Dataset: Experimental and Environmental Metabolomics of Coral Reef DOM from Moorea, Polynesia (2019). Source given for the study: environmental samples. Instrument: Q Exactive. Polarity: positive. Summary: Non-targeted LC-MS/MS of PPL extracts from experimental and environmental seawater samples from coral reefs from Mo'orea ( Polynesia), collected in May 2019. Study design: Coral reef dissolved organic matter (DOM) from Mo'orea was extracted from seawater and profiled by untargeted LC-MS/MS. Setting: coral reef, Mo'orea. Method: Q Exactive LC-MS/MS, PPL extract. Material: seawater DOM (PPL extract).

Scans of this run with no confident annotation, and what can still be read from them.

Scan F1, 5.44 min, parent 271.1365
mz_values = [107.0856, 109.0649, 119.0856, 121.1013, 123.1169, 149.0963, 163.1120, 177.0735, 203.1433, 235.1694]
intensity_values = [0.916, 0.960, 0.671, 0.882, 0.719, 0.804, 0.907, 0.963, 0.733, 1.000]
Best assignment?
Small ions: 163.1120 C11H15O+, 149.0963 C10H13O+, 123.1169 C9H15+, 121.1013 C9H13+, 119.0856 C9H11+, 109.0649 C7H9O+, 107.0856 C8H11+.

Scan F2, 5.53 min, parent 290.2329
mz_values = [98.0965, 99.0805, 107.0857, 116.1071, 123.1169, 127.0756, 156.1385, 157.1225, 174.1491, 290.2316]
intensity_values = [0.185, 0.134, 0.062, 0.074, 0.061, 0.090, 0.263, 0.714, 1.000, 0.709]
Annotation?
Likely formula C15H31NO4 ([M+H]+, ion C15H32NO4+). Confidence 0.84.
Assigned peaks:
  98.0965 C6H12N+ (loss of C9H20O4)
  99.0805 C6H11O+ (loss of C9H21NO3)
  107.0857 C8H11+ (loss of C7H21NO4)
  116.1071 C6H14NO+ (loss of C9H18O3)
  123.1169 C9H15+ (loss of C6H17NO4)
  127.0756 C7H11O2+ (loss of C8H21NO2)
  156.1385 C9H18NO+ (loss of C6H14O3)
  157.1225 C9H17O2+ (loss of C6H15NO2)
  174.1491 C9H20NO2+ (loss of C6H12O2)
  290.2316 precursor

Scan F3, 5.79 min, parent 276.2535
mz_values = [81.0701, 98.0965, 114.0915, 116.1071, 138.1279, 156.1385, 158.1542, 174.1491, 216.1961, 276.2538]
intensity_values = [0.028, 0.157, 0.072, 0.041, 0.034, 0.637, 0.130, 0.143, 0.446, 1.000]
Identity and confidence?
Tentative composition C15H34NO3+. Confidence 0.57.
Assigned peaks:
  81.0701 C6H9+ (loss of C9H25NO3)
  98.0965 C6H12N+ (loss of C9H22O3)
  114.0915 C6H12NO+ (loss of C9H22O2)
  116.1071 C6H14NO+ (loss of C9H20O2)
  138.1279 C9H16N+ (loss of C6H18O3)
  158.1542 C9H20NO+ (loss of C6H14O2)
  174.1491 C9H20NO2+ (loss of C6H14O)
  216.1961 C12H26NO2+ (loss of C3H8O)
  276.2538 precursor

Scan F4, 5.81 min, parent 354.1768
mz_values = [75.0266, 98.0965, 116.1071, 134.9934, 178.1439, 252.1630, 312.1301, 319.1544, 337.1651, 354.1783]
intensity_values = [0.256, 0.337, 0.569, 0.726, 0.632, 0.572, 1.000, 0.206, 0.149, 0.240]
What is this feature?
Precursor loses C3H6 to 312.1301, C6H8O6 to 178.1439. Small ions: 116.1071 C6H14NO+, 98.0965 C6H12N+.

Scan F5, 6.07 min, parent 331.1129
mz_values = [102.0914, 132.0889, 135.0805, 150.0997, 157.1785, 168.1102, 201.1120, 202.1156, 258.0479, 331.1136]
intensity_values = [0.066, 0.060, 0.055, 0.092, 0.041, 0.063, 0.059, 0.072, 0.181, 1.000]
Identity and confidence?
Small ions: 135.0805 C9H11O+, 102.0914 C5H12NO+.

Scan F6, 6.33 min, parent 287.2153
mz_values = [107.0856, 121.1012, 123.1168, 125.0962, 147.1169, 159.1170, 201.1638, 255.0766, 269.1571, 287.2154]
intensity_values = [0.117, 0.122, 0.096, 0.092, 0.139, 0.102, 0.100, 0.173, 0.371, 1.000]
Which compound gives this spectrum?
Small ions: 125.0962 C8H13O+, 123.1168 C9H15+.

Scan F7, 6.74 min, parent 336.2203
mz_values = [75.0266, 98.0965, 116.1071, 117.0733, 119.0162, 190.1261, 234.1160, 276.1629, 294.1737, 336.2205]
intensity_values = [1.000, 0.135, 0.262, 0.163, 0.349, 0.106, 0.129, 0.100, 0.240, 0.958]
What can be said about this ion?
Tentative composition C16H34NO4S+. Confidence 0.69.
Assigned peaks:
  75.0266 C3H7S+
  98.0965 C6H12N+
  116.1071 C6H14NO+
  117.0733 C6H13S+
  119.0162 C4H7O2S+
  190.1261 C9H20NOS+ (loss of C7H14O3)
  234.1160 C10H20NO3S+ (loss of C6H14O)
  276.1629 C13H26NO3S+ (loss of C3H8O)
  294.1737 C13H28NO4S+ (loss of C3H6)
  336.2205 precursor

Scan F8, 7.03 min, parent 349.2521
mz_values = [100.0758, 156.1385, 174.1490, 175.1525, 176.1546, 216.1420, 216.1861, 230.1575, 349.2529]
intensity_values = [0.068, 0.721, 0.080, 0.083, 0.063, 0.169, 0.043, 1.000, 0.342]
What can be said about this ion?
Small ions: 174.1490 C9H20NO2+, 156.1385 C9H18NO+, 100.0758 C5H10NO+.

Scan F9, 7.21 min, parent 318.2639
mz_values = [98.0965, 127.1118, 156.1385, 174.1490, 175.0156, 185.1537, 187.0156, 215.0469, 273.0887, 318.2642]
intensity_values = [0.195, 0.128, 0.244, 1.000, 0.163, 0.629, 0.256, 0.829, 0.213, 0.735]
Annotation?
Small ions: 174.1490 C9H20NO2+, 156.1385 C9H18NO+, 127.1118 C8H15O+, 98.0965 C6H12N+.

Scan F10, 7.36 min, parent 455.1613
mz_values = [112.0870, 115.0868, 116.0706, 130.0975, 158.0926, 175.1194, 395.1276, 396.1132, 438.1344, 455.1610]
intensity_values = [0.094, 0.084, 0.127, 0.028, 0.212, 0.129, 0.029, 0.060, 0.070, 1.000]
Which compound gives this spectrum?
Formula candidates: C21H29Cl2N4O3+ (96% of fragment height). Precursor loses NH3 to 438.1344. Small ions: 158.0926 C6H12N3O2+, 130.0975 C5H12N3O+, 116.0706 C5H10NO2+, 115.0868 C5H11N2O+, 112.0870 C5H10N3+.

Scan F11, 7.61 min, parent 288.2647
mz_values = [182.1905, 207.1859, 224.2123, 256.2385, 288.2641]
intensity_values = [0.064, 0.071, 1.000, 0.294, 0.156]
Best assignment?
Formula candidates: C15H34N3O2+ (90% of fragment height). The first would be C15H33N3O2 as [M+H]+. Assuming C15H34N3O2+: peaks explained: 256.2385 C14H30N3O+, 224.2123 C13H26N3+, 207.1859 C13H23N2+, 182.1905 C12H24N+. Precursor loses CH4O to 256.2385.

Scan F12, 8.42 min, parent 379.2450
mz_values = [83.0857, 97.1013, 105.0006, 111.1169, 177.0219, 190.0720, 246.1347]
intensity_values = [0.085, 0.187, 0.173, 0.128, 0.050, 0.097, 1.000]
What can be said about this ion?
Formula candidates: C18H39N2O2S2+ (93% of fragment height). Small ions: 111.1169 C8H15+, 97.1013 C7H13+, 83.0857 C6H11+.

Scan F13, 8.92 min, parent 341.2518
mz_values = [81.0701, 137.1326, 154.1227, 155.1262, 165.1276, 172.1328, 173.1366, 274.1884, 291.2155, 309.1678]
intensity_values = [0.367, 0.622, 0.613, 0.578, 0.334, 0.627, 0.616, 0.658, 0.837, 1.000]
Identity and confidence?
Tentative composition C19H34NO4+. The selected precursor is its M+1 isotope peak. Confidence 0.60.

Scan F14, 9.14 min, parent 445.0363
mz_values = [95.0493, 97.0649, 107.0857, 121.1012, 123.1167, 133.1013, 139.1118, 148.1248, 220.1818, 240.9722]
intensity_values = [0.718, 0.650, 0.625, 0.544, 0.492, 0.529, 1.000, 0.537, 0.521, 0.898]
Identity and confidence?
Small ions: 139.1118 C9H15O+, 133.1013 C10H13+, 123.1167 C9H15+, 121.1012 C9H13+, 107.0857 C8H11+, 97.0649 C6H9O+, 95.0493 C6H7O+.

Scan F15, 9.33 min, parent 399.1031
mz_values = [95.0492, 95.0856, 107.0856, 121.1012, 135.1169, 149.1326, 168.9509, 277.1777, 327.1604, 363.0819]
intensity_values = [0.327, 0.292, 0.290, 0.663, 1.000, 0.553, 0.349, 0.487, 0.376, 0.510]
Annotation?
Formula candidates: C16H19N2O10+ (60% of fragment height). Precursor loses 2 H2O to 363.0819. Small ions: 149.1326 C11H17+, 135.1169 C10H15+, 121.1012 C9H13+, 107.0856 C8H11+, 95.0856 C7H11+, 95.0492 C6H7O+.

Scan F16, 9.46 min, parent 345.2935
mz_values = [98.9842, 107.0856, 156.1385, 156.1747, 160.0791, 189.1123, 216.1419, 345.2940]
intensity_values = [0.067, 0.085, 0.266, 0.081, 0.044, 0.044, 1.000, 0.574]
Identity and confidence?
Formula candidates: C19H41N2OS+ (85% of fragment height). Small ions: 156.1747 C10H22N+, 156.1385 C9H18NO+, 107.0856 C8H11+.

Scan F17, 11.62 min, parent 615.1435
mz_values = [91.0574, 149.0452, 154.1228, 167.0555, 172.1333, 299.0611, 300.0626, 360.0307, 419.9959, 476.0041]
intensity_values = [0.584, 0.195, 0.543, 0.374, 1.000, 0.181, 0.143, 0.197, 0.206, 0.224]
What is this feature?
Small ions: 172.1333 C9H18NO2+, 154.1228 C9H16NO+.
